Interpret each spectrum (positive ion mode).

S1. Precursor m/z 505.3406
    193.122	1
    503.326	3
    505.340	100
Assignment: Best ion formula, uncertain: C24H50NaO9+. Another ion of the same compound would help confirm this. Observed at 24.0 min.

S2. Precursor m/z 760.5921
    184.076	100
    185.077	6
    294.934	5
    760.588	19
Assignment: C42H83NO8P+; most likely C42H82NO8P as [M+H]+. No structure assigned. (p = 0.91). Observed at 29.7 min.

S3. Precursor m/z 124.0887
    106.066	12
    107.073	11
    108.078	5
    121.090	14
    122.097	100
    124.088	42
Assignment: Best ion formula, uncertain: C6H10N3+. Observed at 26.6 min.

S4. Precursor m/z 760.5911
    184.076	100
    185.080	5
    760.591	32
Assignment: C42H83NO8P+; most likely C42H82NO8P as [M+H]+. No structure assigned. A better scan would help confirm this. (p = 0.79). Observed at 29.9 min.

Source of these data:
Organism or sample type: Desmonostoc sp.
MS platform: impact
Sample metadata: strain: Cc2 (strain 142); fraction: BB1
Project: Fractionation of strain 142 and 5
